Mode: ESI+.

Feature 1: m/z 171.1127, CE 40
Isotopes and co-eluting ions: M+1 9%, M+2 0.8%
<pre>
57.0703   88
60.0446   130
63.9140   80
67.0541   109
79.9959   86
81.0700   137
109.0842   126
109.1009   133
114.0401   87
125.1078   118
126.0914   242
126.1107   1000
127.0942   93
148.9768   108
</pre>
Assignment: Likely formula C8H14N2O2 ([M+H]+, ion C8H15N2O2+). Much of the strong signal is not assigned to this ion. Eluted at 19.1 min.

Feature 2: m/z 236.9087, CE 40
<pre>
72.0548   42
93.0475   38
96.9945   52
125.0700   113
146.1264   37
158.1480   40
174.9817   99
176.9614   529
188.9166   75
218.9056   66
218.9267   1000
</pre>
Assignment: Tentative composition CH5KNaO6P2+. This ion alone may not settle the call. The spectrum may be mixed. Eluted at 19.1 min.

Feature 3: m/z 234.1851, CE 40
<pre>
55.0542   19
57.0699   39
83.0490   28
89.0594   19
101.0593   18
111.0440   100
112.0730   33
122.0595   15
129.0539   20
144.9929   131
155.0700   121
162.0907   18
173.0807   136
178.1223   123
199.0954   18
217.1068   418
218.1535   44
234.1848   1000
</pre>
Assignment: Tentative composition C15H24NO+. May be an in-source fragment. The spectrum may be mixed. Eluted at 19.2 min.

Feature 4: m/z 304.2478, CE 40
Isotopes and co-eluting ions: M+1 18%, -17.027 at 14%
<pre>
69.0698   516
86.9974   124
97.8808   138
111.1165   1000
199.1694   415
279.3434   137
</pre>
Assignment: [M+NH4]+ of C16H30O4; probably 2,2,4-Trimethyl-1,3-pentadienol diisobutyrate, CC(C)C(=O)OCC(C)(C)C(OC(=O)C(C)C)C(C)C or a near isomer. Likely class: Carboxylic acids and derivatives. Eluted at 19.2 min.
Structure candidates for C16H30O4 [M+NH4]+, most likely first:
  2,2,4-Trimethyl-1,3-pentadienol diisobutyrate, CC(C)C(=O)OCC(C)(C)C(OC(=O)C(C)C)C(C)C, p=0.44
  none of these, p=0.56
Peaks:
  69.0698 C5H9+
  111.1165 C8H15+
  199.1694 C12H23O2+

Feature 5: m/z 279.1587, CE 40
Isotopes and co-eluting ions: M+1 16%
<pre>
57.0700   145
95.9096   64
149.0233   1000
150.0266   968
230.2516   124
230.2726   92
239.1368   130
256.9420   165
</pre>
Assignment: [M+H]+ of C16H22O4; a weak lead is Dibutyl phthalate, CCCCOC(=O)c1ccccc1C(=O)OCCCC or something close to it. Much of the strong signal is not assigned to this ion. Eluted at 19.2 min.

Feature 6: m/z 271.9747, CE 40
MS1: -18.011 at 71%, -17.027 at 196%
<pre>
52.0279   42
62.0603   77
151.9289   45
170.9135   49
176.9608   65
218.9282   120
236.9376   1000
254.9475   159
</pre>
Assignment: Formula candidates: C7H8NNaO5PS+ (score 0.97, explains 60%). The first would be C7H8NO5PS as [M+Na]+. Mass differences fit NH3 to 254.9475, H2O + NH3 to 236.9376. By mass alone: 62.0603 C2H8NO+. Eluted at 19.2 min.

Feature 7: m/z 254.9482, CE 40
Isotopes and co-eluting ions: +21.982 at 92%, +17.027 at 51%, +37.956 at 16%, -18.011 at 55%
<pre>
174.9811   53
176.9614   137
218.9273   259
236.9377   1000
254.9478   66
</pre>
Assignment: Reads as inorganic or metal-containing ion. Eluted at 19.2 min.

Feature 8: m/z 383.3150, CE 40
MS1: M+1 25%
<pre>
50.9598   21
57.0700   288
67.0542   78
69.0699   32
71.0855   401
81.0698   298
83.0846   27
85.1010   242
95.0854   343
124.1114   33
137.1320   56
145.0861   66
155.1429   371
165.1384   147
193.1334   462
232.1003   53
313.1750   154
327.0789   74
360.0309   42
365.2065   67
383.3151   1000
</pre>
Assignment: Tentative composition C23H43O4+. May be an in-source fragment. Eluted at 19.3 min.
Peaks:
  57.0700 C4H9+
  67.0542 C5H7+
  69.0699 C5H9+
  71.0855 C5H11+
  81.0698 C6H9+
  83.0846 C6H11+
  85.1010 C6H13+
  95.0854 C7H11+
  137.1320 C10H17+
  145.0861 C7H13O3+
  155.1429 C10H19O+
  383.3151 C23H43O4+ precursor

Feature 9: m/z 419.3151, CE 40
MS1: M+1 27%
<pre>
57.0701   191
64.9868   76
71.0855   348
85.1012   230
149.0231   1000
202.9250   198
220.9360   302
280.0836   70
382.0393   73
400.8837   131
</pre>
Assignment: Likely formula C26H42O4 ([M+H]+, ion C26H43O4+). Likely class: Benzene and substituted derivatives. Eluted at 19.3 min.
Structure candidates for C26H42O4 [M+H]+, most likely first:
  Diisononyl phthalate, CC(C)CCCCCCOC(=O)c1ccccc1C(=O)OCCCCCCC(C)C, p=0.30
  Bis(3,5,5-trimethylhexyl) phthalate, CC(CCOC(=O)c1ccccc1C(=O)OCCC(C)CC(C)(C)C)CC(C)(C)C, p=0.05
  bis(2,4-dimethylheptyl) benzene-1,2-dicarboxylate, CCCC(C)CC(C)COC(=O)c1ccccc1C(=O)OCC(C)CC(C)CCC, p=0.03
  none of these, p=0.62
Peaks:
  57.0701 C4H9+
  64.9868 HO4+
  71.0855 C5H11+
  85.1012 C6H13+
  149.0231 C8H5O3+

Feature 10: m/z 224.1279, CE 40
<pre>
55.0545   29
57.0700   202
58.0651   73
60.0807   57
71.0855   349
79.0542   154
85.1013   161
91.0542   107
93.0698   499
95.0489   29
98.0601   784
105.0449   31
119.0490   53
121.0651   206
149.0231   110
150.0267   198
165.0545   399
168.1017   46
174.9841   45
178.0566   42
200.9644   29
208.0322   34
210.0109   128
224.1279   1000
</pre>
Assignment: Tentative composition C12H18NO3+. The spectrum may be mixed. Eluted at 19.3 min.
Peaks:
  57.0700 C4H9+
  58.0651 C3H8N+
  60.0807 C3H10N+
  71.0855 C5H11+
  79.0542 C6H7+
  85.1013 C6H13+
  91.0542 C7H7+
  93.0698 C7H9+
  98.0601 C5H8NO+
  119.0490 C8H7O+
  121.0651 C8H9O+
  165.0545 C9H9O3+ (C3H9N lost)
  168.1017 C9H14NO2+ (C3H4O lost)
  224.1279 C12H18NO3+ precursor

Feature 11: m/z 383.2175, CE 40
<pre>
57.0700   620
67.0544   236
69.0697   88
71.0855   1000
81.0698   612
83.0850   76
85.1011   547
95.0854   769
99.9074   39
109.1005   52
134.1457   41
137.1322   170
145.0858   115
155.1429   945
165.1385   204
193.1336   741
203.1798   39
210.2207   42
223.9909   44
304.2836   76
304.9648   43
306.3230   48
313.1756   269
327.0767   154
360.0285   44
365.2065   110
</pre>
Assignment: Formula candidates: C19H31N2O6+ (score 0.94, explains 90%). The first would be C19H30N2O6 as [M+H]+. If C19H31N2O6+: fragments: 365.2065 C19H29N2O5+, 313.1756 C15H25N2O5+, 210.2207 C14H28N+, 193.1336 C11H17N2O+, 165.1385 C10H17N2+, 155.1429 C10H19O+, 145.0858 C7H13O3+, 137.1322 C10H17+, 109.1005 C8H13+, 95.0854 C7H11+, 85.1011 C6H13+, 83.0850 C6H11+, 81.0698 C6H9+, 71.0855 C5H11+, 69.0697 C5H9+, 67.0544 C5H7+, 57.0700 C4H9+. The spectrum may be mixed. Eluted at 19.3 min.

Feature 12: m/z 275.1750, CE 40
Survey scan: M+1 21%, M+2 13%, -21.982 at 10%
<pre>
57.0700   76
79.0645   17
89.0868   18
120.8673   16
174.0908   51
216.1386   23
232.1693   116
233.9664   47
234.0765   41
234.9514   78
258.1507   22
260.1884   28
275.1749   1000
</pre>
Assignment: Tentative composition C16H23N2O2+. Eluted at 19.3 min.

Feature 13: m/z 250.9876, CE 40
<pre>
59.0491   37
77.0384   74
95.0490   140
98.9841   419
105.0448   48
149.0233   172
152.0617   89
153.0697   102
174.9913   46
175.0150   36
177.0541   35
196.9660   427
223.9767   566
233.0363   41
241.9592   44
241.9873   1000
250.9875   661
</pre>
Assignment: Mass differences fit HCN to 223.9767. The spectrum may be mixed. Eluted at 19.3 min.

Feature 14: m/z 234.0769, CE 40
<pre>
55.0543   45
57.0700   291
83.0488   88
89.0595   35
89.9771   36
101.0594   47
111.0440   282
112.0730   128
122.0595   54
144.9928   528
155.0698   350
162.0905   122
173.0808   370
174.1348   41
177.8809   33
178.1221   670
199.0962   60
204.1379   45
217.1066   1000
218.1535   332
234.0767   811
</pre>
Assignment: Tentative composition C7H17NNaO4S+. The spectrum may be mixed. Eluted at 19.3 min.

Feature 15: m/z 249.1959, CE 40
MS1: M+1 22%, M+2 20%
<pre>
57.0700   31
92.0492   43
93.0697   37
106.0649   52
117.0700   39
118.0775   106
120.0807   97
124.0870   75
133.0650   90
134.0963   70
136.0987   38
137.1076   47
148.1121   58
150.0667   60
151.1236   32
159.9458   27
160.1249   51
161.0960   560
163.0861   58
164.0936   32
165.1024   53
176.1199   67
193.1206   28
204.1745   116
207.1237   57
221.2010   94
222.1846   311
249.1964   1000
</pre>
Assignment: Tentative composition C15H25N2O+. Eluted at 19.3 min.
Peaks:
  57.0700 C4H9+
  92.0492 C6H6N+
  93.0697 C7H9+
  106.0649 C7H8N+
  117.0700 C9H9+
  118.0775 C9H10+•
  120.0807 C8H10N+
  133.0650 C9H9O+
  134.0963 C9H12N+
  137.1076 C8H13N2+
  148.1121 C10H14N+
  151.1236 C9H15N2+ (C6H10O lost)
  161.0960 C11H13O+ (C4H12N2 lost)
  163.0861 C9H11N2O+ (C6H14 lost)
  165.1024 C9H13N2O+ (C6H12 lost)
  176.1199 C12H16O+•
  204.1745 C14H22N+ (CH3NO lost)
  221.2010 C14H25N2+ (CO lost)
  222.1846 C14H24NO+ (HCN lost)
  249.1964 C15H25N2O+ precursor

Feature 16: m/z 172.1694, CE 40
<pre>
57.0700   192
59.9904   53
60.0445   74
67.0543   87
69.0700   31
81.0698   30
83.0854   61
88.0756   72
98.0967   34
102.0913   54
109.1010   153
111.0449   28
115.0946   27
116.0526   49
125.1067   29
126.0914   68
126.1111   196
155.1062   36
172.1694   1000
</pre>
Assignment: Tentative composition C10H22NO+. The spectrum may be mixed. Eluted at 19.3 min.
Structure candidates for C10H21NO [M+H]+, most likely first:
  Decanamide, CCCCCCCCCC(N)=O, p=0.16
  WS-23, CNC(=O)C(C)(C(C)C)C(C)C, p=0.08
  none of these, p=0.76
Peaks:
  57.0700 C4H9+
  60.0445 C2H6NO+
  67.0543 C5H7+
  69.0700 C5H9+
  81.0698 C6H9+ (C4H13NO lost)
  83.0854 C6H11+ (C4H11NO lost)
  88.0756 C4H10NO+ (C6H12 lost)
  98.0967 C6H12N+ (C4H10O lost)
  102.0913 C5H12NO+ (C5H10 lost)
  109.1010 C8H13+ (C2H9NO lost)
  172.1694 C10H22NO+ precursor

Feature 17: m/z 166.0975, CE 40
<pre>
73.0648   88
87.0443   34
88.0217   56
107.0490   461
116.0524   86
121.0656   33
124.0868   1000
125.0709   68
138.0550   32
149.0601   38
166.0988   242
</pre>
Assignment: Tentative composition C8H12N3O+. The spectrum may be mixed. Eluted at 19.3 min.
Structure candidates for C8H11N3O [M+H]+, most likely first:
  CC(=O)Nc1ccc(C)c(N)n1 (in silico), p=0.04
  CC(=O)Nc1cc(C)cc(N)n1 (in silico), p=0.03
  CC(=O)Nc1nc(N)ccc1C (in silico), p=0.03
  none of these, p=0.90
Peaks:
  73.0648 C4H9O+ (C4H3N3 lost)
  107.0490 C7H7O+ (CH5N3 lost)
  124.0868 C6H10N3+ (C2H2O lost)
  125.0709 C6H9N2O+ (C2H3N lost)
  166.0988 C8H12N3O+ precursor

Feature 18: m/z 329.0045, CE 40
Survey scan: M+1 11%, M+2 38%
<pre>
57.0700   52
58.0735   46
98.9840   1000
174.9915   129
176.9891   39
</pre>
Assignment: Formula candidates: C6H11N4O8P2+ (score 0.44, explains 76%). By mass alone: 57.0700 C4H9+. Eluted at 19.3 min.

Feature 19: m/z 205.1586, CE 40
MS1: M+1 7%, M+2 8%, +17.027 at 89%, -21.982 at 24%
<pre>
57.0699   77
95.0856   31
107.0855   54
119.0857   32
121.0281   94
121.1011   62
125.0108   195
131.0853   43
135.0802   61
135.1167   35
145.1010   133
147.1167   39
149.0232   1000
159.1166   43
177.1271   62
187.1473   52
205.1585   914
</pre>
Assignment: Ion formula C14H21O+; adduct and structure open. Much of the strong signal is not assigned to this ion. Eluted at 19.3 min.

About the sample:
MS platform: Thermo Q Exactive HF-X Orbitrap
This injection: method: data-dependent MS/MS, positive mode; run type: pooled QC; chromatography: HILIC; SeQuant ZIC- pHILIC (150 x 2.1mm,5um); material: Brain
Project: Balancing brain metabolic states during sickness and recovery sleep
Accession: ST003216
